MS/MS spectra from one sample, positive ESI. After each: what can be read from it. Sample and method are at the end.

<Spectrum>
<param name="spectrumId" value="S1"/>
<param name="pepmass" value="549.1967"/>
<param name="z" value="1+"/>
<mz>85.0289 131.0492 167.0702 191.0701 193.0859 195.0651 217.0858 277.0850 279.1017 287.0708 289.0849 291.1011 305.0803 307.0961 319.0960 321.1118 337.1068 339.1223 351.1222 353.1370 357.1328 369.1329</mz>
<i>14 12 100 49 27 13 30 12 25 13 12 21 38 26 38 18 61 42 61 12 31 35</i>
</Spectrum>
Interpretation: Tentatively COc1cc(C2Oc3c(OC)cc(C=CC=O)cc3C2COC2OC(CO)C(O)C(O)C2O)cc(OC)c1O or a related isomer (C27H32O12, [M+H]+). Estimated probability 0.51. tR 220 s.
Possible structures for C27H32O12 [M+H]+ (probability): 29% COc1cc(C2Oc3c(OC)cc(C=CC=O)cc3C2COC2OC(CO)C(O)C(O)C2O)cc(OC)c1O; 71% not listed
Assigned peaks: 85.0289 = C4H5O2+; 131.0492 = C9H7O+; 167.0702 = C9H11O3+; 191.0701 = C11H11O3+; 193.0859 = C11H13O3+; 195.0651 = C10H11O4+; 217.0858 = C13H13O3+; 279.1017 = C18H15O3+; 287.0708 = C19H11O3+; 291.1011 = C19H15O3+; 307.0961 = C19H15O4+; 321.1118 = C20H17O4+; 337.1068 = C20H17O5+; 339.1223 = C20H19O5+; 351.1222 = C21H19O5+; 357.1328 = C20H21O6+; 369.1329 = C21H21O6+

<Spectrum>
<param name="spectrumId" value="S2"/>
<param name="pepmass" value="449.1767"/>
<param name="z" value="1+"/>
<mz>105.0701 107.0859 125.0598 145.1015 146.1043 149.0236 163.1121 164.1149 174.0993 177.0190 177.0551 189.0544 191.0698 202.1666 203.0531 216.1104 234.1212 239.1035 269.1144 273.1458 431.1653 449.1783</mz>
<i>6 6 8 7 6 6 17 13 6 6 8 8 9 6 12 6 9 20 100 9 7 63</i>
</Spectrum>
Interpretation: C21H30NaO9+; most likely C21H30O9 as [M+Na]+. No structure assigned. A better scan would help confirm this. Estimated probability 0.80. tR 214 s.
Assigned peaks: 105.0701 = C8H9+; 107.0859 = C8H11+; 125.0598 = C7H9O2+; 145.1015 = C11H13+; 149.0236 = C8H5O3+; 163.1121 = C11H15O+; 177.0190 = C9H5O4+; 177.0551 = C10H9O3+; 189.0544 = C11H9O3+; 191.0698 = C11H11O3+; 203.0531 = C6H12NaO6+; 269.1144 = C15H18NaO3+; 273.1458 = C15H22NaO3+; 449.1783 = C21H30NaO9+ precursor

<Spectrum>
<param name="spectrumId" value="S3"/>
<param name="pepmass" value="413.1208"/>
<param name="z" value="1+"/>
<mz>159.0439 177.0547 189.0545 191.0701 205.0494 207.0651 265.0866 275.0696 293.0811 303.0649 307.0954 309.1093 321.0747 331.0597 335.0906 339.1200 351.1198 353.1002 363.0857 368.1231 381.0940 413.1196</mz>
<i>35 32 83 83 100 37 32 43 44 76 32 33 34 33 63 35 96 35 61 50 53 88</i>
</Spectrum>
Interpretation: Neutral losses: C2H4O2 to 353.1002. Tentative formulas, best first: C20H22NaO8+ (score 0.64, explains 91%). The first would be C20H22O8 as [M+Na]+. If C20H22NaO8+: fragments: 381.0940 C19H18NaO7+, 353.1002 C18H18NaO6+, 351.1198 C19H20NaO5+, 339.1200 C18H20NaO5+, 335.0906 C18H16NaO5+, 321.0747 C17H14NaO5+, 309.1093 C17H18NaO4+, 307.0954 C17H16NaO4+, 303.0649 C19H11O4+, 293.0811 C18H13O4+, 265.0866 C17H13O3+, 207.0651 C11H11O4+, 205.0494 C11H9O4+, 191.0701 C11H11O3+, 189.0545 C11H9O3+, 177.0547 C10H9O3+, 159.0439 C10H7O2+. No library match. tR 219 s.

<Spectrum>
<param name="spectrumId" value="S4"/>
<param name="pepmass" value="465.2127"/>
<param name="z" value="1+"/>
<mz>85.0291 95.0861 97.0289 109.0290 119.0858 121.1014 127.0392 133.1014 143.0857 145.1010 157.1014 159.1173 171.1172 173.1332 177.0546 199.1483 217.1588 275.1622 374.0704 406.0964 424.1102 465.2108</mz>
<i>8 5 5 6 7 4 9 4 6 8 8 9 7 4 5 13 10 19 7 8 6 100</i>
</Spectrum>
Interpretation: Low-mass fragments fit 173.1332 C13H17+, 171.1172 C13H15+, 159.1173 C12H15+, 157.1014 C12H13+, 145.1010 C11H13+, 143.0857 C11H11+, 133.1014 C10H13+, 127.0392 C6H7O3+, 121.1014 C9H13+, 119.0858 C9H11+, 109.0290 C6H5O2+, 97.0289 C5H5O2+, 95.0861 C7H11+, 85.0291 C4H5O2+. No formula scored well. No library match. tR 219 s.

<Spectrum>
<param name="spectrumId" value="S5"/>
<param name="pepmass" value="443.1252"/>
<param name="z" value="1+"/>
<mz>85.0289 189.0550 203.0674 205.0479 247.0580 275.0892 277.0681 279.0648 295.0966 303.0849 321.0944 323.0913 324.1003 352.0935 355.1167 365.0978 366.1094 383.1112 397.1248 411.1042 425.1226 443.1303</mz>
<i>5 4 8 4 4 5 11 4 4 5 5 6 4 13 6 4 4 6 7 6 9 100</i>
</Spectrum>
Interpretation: Low-mass fragments fit 85.0289 C4H5O2+. No formula scored well. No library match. tR 225 s.

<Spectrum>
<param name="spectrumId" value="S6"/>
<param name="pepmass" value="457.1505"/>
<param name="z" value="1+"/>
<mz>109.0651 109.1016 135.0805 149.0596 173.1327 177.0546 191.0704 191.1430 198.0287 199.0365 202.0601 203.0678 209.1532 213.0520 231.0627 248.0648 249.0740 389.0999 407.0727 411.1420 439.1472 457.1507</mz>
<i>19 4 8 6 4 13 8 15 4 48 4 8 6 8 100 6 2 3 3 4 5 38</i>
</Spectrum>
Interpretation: Low-mass fragments fit 135.0805 C9H11O+, 109.0651 C7H9O+. No formula scored well. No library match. tR 223 s.

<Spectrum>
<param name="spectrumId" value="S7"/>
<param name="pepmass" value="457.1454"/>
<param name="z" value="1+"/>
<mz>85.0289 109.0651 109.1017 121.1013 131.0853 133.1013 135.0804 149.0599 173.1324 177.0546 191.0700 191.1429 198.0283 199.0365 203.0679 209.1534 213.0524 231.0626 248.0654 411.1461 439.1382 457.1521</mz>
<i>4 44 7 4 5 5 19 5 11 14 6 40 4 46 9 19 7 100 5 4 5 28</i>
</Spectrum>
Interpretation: C22H26NaO9+; most likely C22H26O9 as [M+Na]+. No structure assigned. A better scan would help confirm this. Estimated probability 0.78. tR 222 s.
Possible structures for C22H26O9 [M+Na]+ (probability): 10% COc1cc(C(=O)C(CO)Oc2c(OC)cc(C=CCO)cc2OC)cc(OC)c1O (in silico); 4% COc1cc(C(O)C(CO)Oc2c(OC)cc(C=CCO)cc2OC)cc2c1OCO2 (in silico); 86% not listed
Assigned peaks: 85.0289 = C4H5O2+; 109.0651 = C7H9O+; 109.1017 = C8H13+; 121.1013 = C9H13+; 131.0853 = C10H11+; 133.1013 = C10H13+; 135.0804 = C9H11O+; 149.0599 = C9H9O2+; 173.1324 = C13H17+; 177.0546 = C10H9O3+; 191.0700 = C11H11O3+; 191.1429 = C13H19O+; 199.0365 = C10H8NaO3+; 203.0679 = C10H12NaO3+; 209.1534 = C13H21O2+; 213.0524 = C11H10NaO3+; 231.0626 = C11H12NaO4+; 439.1382 = C22H24NaO8+; 457.1521 = C22H26NaO9+ precursor

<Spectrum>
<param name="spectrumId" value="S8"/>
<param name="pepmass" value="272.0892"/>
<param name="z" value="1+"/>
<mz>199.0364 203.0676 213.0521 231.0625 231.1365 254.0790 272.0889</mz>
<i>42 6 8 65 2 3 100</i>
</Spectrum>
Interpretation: Best ion formula, uncertain: C13H15NNaO4+. This ion alone may not settle the call. Estimated probability 0.88. tR 214 s.
Assigned peaks: 199.0364 = C10H8NaO3+; 203.0676 = C10H12NaO3+; 213.0521 = C11H10NaO3+; 231.0625 = C11H12NaO4+; 254.0790 = C13H13NNaO3+; 272.0889 = C13H15NNaO4+ precursor

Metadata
Organism: Stachytarpheta cayennensis
Acquired on: Q Exactive
Sample: material: plant; latitude and longitude as deposited: 21.63 N, 158.04 W; method: C18 reverse phase, positive mode, Q Exactive; extract: methanol-water (4:1)
Title: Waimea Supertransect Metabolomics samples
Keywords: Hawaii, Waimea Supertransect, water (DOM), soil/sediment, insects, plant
